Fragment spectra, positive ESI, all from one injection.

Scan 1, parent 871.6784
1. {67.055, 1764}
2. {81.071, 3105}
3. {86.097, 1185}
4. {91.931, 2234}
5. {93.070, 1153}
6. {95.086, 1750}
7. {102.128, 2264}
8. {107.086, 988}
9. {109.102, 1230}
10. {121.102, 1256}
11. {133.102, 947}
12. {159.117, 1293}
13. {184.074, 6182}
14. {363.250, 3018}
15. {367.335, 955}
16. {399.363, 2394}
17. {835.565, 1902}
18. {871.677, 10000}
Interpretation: Low-mass fragments fit 102.128 C6H16N+, 86.097 C5H12N+, 81.071 C6H9+, 67.055 C5H7+. It comes off at 15.2 min.

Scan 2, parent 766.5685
1. {67.055, 2197} C5H7+
2. {69.071, 1783} C5H9+
3. {71.086, 1372} C5H11+
4. {81.071, 4797} C6H9+
5. {85.102, 1427} C6H13+
6. {91.930, 2522}
7. {95.086, 3096} C7H11+
8. {102.128, 4028}
9. {109.101, 1627} C8H13+
10. {111.117, 1547} C8H15+
11. {145.101, 1395} C11H13+
12. {159.117, 1998} C12H15+
13. {241.195, 1328} C18H25+
14. {279.232, 3599} C18H31O2+
15. {367.336, 10000} C27H43+
16. {368.339, 2554}
17. {385.348, 1691} C27H45O+
18. {403.312, 1398}
Interpretation: Ion formula probably C51H76NO4+. This spectrum alone may not be enough to confirm it. It comes off at 15.2 min.

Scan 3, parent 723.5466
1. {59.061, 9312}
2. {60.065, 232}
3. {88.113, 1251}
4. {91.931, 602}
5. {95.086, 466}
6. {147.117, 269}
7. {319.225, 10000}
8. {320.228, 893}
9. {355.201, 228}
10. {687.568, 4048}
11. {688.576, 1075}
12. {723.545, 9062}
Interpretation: Neutral losses: HCl to 687.568. Low-mass fragments fit 88.113 C5H14N+, 59.061 C2H7N2+. It comes off at 15.3 min.

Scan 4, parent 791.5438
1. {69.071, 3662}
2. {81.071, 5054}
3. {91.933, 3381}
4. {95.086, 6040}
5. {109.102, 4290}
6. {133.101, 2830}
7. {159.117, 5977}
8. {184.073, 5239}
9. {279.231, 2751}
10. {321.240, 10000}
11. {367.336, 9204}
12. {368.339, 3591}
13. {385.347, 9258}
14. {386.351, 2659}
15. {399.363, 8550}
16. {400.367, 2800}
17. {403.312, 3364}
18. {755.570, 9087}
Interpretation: Neutral losses: HCl to 755.570. Low-mass fragments fit 81.071 C6H9+, 69.071 C5H9+. It comes off at 15.3 min.

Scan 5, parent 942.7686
1. {67.055, 7788} C5H7+
2. {69.071, 2136} C5H9+
3. {79.055, 4265} C6H7+
4. {81.071, 10000} C6H9+
5. {91.055, 4500} C7H7+
6. {93.070, 5532} C7H9+
7. {95.086, 7354} C7H11+
8. {105.070, 2571} C8H9+
9. {107.086, 3049} C8H11+
10. {109.102, 2861} C8H13+
11. {119.086, 2389} C9H11+
12. {121.102, 3320} C9H13+
13. {133.101, 2303} C10H13+
14. {597.489, 9429} C37H66NaO4+
15. {598.493, 2688}
16. {645.482, 2134}
17. {647.506, 2196}
18. {907.733, 2825}
Interpretation: Ion formula probably C56H105NNaO8+. This ion alone may not settle the call. It comes off at 15.3 min.

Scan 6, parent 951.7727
1. {67.055, 390}
2. {74.097, 1525} C4H12N+
3. {79.899, 254}
4. {81.071, 613} C6H9+
5. {85.102, 2142} C6H13+
6. {91.932, 377}
7. {93.071, 270}
8. {95.086, 332}
9. {102.128, 10000} C6H16N+
10. {103.132, 509}
11. {105.062, 243}
12. {184.075, 328}
13. {256.215, 343}
14. {284.830, 310}
15. {618.074, 326}
16. {679.439, 417}
Interpretation: Ion formula probably C59H103N2O7+. This ion alone may not settle the call. It comes off at 15.3 min.

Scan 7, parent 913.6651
1. {67.055, 2273} C5H7+
2. {69.071, 608} C5H9+
3. {81.071, 3032} C6H9+
4. {83.086, 522} C6H11+
5. {88.113, 986}
6. {91.055, 576} C7H7+
7. {91.931, 3655}
8. {93.070, 934} C7H9+
9. {95.086, 2905} C7H11+
10. {105.070, 831} C8H9+
11. {109.101, 974} C8H13+
12. {121.102, 811} C9H13+
13. {135.117, 598} C10H15+
14. {184.073, 775}
15. {528.155, 559}
16. {600.507, 596}
17. {601.511, 1652} C41H70K+
18. {913.668, 10000} precursor
Interpretation: Ion formula probably C57H94KO6+. Likely class: Glycerolipids. This ion alone may not settle the call. It comes off at 15.3 min.

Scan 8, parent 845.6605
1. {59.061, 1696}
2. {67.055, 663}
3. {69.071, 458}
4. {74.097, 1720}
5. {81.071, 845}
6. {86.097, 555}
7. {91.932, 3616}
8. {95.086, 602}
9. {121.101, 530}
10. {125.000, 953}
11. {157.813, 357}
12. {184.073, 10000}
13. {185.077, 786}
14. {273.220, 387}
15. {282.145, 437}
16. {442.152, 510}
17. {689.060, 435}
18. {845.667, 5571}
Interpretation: Low-mass fragments fit 95.086 C7H11+, 86.097 C5H12N+, 81.071 C6H9+, 74.097 C4H12N+, 67.055 C5H7+, 59.061 C2H7N2+. It comes off at 15.3 min.

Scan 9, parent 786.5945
1. {60.082, 381}
2. {69.071, 311}
3. {81.071, 469} C6H9+
4. {86.097, 1897} C5H12N+
5. {95.086, 448} C7H11+
6. {105.070, 273}
7. {125.000, 936} C2H6O4P+
8. {133.101, 287}
9. {159.117, 574} C12H15+
10. {161.133, 304}
11. {184.074, 10000} C5H15NO4P+
12. {185.077, 321}
13. {195.094, 272}
14. {281.247, 282}
15. {367.336, 1205} C27H43+
16. {399.362, 1263} C28H47O+
17. {403.313, 1332}
18. {786.599, 589} precursor
Interpretation: Ion formula probably C44H85NO8P+. Likely class: Glycerophospholipids. A better scan would help confirm this. It comes off at 15.3 min.

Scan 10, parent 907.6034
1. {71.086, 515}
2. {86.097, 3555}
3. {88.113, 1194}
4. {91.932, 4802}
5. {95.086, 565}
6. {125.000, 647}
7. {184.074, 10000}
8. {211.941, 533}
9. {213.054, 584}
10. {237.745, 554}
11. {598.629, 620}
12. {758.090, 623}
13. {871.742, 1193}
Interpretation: Low-mass fragments fit 95.086 C7H11+, 88.113 C5H14N+, 86.097 C5H12N+, 71.086 C5H11+. It comes off at 15.3 min.

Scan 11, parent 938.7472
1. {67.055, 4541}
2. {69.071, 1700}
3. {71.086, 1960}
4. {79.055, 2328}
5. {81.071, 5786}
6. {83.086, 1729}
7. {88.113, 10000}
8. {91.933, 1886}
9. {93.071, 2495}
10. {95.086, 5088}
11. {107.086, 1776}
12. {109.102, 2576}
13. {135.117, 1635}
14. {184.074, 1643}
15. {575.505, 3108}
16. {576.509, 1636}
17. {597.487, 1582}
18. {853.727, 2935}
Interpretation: Low-mass fragments fit 95.086 C7H11+, 93.071 C7H9+, 88.113 C5H14N+, 83.086 C6H11+, 81.071 C6H9+, 79.055 C6H7+, 71.086 C5H11+, 69.071 C5H9+, 67.055 C5H7+. It comes off at 15.3 min.

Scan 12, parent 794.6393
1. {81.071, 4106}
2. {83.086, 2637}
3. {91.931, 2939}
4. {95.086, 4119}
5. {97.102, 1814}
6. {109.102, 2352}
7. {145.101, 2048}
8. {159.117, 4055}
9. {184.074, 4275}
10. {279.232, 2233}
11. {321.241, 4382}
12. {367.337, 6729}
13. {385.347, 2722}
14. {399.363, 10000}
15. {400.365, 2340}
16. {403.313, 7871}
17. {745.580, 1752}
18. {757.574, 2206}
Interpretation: Low-mass fragments fit 97.102 C7H13+, 83.086 C6H11+, 81.071 C6H9+. It comes off at 15.3 min.

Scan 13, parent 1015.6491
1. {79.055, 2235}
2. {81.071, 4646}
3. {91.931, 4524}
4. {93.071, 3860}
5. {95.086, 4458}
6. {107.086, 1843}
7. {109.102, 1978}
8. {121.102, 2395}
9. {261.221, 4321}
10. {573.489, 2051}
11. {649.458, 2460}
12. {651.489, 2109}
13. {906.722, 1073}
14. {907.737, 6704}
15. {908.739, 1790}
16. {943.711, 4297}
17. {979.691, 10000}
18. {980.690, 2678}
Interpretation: Low-mass fragments fit 93.071 C7H9+, 81.071 C6H9+, 79.055 C6H7+. It comes off at 15.3 min.

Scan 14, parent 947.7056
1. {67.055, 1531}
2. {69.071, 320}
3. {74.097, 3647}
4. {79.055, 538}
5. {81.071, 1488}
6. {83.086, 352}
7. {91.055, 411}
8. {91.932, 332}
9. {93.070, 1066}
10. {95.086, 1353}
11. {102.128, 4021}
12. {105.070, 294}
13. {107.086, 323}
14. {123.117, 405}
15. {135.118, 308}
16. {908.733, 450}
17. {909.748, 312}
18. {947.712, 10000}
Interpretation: Composition C61H96NaO6+; not identified further. This ion alone may not settle the call. It comes off at 15.3 min.

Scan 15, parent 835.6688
1. {59.061, 10000} C2H7N2+
2. {69.071, 319}
3. {81.071, 703} C6H9+
4. {83.086, 374}
5. {86.097, 567} C5H12N+
6. {91.932, 316}
7. {95.086, 589} C7H11+
8. {109.102, 390}
9. {146.983, 346}
10. {159.117, 475} C12H15+
11. {184.074, 1309}
12. {367.336, 1115}
13. {385.348, 444}
14. {399.362, 1002}
15. {400.366, 367}
16. {403.313, 450}
17. {652.602, 384}
18. {835.673, 561} precursor
Interpretation: Likely the lipid SM 42:2;O2 (C47H93N2O6P, [M+Na]+). This ion alone may not settle the call. It comes off at 15.3 min.

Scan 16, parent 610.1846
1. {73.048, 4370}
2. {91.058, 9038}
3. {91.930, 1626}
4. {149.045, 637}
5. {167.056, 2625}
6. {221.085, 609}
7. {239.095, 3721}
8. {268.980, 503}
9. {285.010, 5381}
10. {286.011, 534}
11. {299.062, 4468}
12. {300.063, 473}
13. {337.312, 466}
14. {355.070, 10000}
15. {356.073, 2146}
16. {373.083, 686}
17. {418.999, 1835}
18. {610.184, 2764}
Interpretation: Likely siloxane background ion. It comes off at 15.4 min.

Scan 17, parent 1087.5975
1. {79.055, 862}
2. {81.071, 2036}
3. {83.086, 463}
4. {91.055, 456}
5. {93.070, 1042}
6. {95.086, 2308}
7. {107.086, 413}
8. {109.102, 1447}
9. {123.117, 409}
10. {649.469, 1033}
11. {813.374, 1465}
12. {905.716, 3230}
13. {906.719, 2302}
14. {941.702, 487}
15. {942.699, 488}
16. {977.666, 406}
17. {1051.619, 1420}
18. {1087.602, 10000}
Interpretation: Neutral losses: HCl to 1051.619. Low-mass fragments fit 95.086 C7H11+, 91.055 C7H7+, 83.086 C6H11+, 81.071 C6H9+, 79.055 C6H7+. It comes off at 15.4 min.

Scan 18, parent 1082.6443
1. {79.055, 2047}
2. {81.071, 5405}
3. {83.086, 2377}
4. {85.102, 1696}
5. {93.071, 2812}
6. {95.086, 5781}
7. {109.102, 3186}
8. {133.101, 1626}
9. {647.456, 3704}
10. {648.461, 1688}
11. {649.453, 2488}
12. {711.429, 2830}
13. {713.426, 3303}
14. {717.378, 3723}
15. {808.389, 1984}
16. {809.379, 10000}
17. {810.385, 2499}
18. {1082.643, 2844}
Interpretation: Low-mass fragments fit 93.071 C7H9+, 85.102 C6H13+, 83.086 C6H11+, 81.071 C6H9+, 79.055 C6H7+. It comes off at 15.4 min.

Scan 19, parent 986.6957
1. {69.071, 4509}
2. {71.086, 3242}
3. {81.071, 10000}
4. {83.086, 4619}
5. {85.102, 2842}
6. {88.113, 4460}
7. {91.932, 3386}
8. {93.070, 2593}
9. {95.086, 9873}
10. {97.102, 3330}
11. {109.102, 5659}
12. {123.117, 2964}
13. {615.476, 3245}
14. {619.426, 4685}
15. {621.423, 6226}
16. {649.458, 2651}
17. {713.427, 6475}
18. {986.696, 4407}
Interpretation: Low-mass fragments fit 97.102 C7H13+, 88.113 C5H14N+, 85.102 C6H13+, 83.086 C6H11+, 81.071 C6H9+, 71.086 C5H11+, 69.071 C5H9+. It comes off at 15.4 min.

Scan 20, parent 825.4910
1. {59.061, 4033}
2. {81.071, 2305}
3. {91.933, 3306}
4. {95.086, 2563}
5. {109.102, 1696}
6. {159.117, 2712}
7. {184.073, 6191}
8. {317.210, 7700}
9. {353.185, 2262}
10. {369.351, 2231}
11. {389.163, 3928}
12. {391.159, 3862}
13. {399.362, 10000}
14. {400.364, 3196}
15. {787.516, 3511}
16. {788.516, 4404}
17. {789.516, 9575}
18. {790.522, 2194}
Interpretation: Neutral losses: HCl to 789.516. Low-mass fragments fit 81.071 C6H9+, 59.061 C2H7N2+. It comes off at 15.4 min.

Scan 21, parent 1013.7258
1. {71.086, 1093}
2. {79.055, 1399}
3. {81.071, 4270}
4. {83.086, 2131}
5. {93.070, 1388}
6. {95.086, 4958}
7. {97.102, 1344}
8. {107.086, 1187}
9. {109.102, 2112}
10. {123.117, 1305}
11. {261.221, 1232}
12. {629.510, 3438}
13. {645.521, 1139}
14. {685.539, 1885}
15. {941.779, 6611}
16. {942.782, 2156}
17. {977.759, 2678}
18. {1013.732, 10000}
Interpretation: Neutral losses: HCl to 977.759. Low-mass fragments fit 107.086 C8H11+, 97.102 C7H13+, 83.086 C6H11+, 81.071 C6H9+, 79.055 C6H7+, 71.086 C5H11+. It comes off at 15.4 min.

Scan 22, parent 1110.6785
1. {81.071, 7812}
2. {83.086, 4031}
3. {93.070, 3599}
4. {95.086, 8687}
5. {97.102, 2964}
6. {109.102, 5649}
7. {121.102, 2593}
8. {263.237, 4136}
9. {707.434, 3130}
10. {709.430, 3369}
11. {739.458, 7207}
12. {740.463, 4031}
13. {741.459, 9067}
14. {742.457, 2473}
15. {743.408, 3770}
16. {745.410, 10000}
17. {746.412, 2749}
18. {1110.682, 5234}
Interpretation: Low-mass fragments fit 97.102 C7H13+, 83.086 C6H11+, 81.071 C6H9+. It comes off at 15.4 min.

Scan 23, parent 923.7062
1. {67.055, 1075} C5H7+
2. {69.071, 228} C5H9+
3. {74.097, 2271}
4. {79.055, 740} C6H7+
5. {81.071, 1216} C6H9+
6. {91.055, 799} C7H7+
7. {91.928, 378}
8. {91.934, 551}
9. {93.071, 628} C7H9+
10. {95.086, 939} C7H11+
11. {102.128, 504}
12. {105.070, 519} C8H9+
13. {109.102, 622} C8H13+
14. {119.086, 242} C9H11+
15. {135.117, 221} C10H15+
16. {184.074, 657}
17. {643.465, 280}
18. {923.710, 10000} precursor
Interpretation: Ion formula probably C59H96NaO6+. It comes off at 15.4 min.

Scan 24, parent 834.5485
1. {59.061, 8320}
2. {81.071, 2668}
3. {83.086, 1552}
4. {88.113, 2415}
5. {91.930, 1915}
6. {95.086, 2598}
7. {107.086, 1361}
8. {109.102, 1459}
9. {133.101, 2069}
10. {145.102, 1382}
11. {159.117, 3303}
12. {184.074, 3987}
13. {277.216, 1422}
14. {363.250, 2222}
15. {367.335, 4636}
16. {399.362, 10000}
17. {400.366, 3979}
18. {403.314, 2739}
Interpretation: Low-mass fragments fit 88.113 C5H14N+, 83.086 C6H11+, 81.071 C6H9+, 59.061 C2H7N2+. It comes off at 15.4 min.

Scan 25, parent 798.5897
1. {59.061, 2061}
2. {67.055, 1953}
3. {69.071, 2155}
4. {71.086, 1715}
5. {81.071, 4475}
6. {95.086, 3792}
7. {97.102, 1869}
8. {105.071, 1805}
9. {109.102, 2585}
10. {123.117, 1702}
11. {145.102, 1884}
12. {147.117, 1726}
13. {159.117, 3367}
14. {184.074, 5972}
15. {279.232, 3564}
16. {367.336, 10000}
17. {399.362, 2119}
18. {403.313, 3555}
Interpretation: Low-mass fragments fit 105.071 C8H9+, 97.102 C7H13+, 81.071 C6H9+, 71.086 C5H11+, 69.071 C5H9+, 67.055 C5H7+, 59.061 C2H7N2+. It comes off at 15.4 min.

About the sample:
Source: Homo sapiens
MS platform: Q-Exactive
Preparation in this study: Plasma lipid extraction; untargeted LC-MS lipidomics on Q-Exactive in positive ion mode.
Method: positive mode LC-MS, Q-Exactive
Clinical group: early-stage lung cancer
Material: plasma
Title: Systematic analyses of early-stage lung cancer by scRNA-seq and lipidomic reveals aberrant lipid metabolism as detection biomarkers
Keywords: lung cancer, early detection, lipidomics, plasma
